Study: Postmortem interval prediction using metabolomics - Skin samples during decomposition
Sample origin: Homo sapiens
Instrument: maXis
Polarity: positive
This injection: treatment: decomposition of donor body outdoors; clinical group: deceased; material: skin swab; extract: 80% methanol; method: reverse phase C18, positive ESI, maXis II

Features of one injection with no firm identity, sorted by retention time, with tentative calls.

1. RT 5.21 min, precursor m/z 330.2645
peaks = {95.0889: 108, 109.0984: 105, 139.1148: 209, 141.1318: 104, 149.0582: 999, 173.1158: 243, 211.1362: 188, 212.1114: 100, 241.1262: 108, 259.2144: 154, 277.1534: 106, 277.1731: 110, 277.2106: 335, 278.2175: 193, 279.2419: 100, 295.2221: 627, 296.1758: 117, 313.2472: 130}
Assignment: Composition C18H36NO4+; not identified further. A better scan would help confirm this. Some main peaks are unassigned, so the spectrum may be mixed.

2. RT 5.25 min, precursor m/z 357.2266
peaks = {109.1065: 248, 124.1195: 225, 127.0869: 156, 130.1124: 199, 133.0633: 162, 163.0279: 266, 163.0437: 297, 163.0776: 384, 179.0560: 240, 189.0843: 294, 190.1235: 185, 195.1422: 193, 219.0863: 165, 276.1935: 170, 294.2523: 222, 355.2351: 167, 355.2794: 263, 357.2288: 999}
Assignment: Tentative composition C19H33O6+. The call may need more than this one scan. Some main peaks are unassigned, so the spectrum may be mixed.

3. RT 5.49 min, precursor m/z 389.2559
peaks = {89.0629: 80, 90.0651: 79, 97.1016: (78, "C7H13+"), 100.0525: 103, 109.1012: (86, "C8H13+"), 189.1104: (240, "C9H17O4+"), 201.1480: (389, "C11H21O3+"), 227.1197: 535, 228.1058: 100, 228.1284: 82, 233.2288: (87, "C17H29+"), 245.1339: 288, 261.2299: 81, 353.2744: 148, 371.2397: (999, "C20H35O6+"), 372.2231: 193, 387.1853: 90, 387.2664: 113}
Assignment: Tentative composition C20H37O7+.
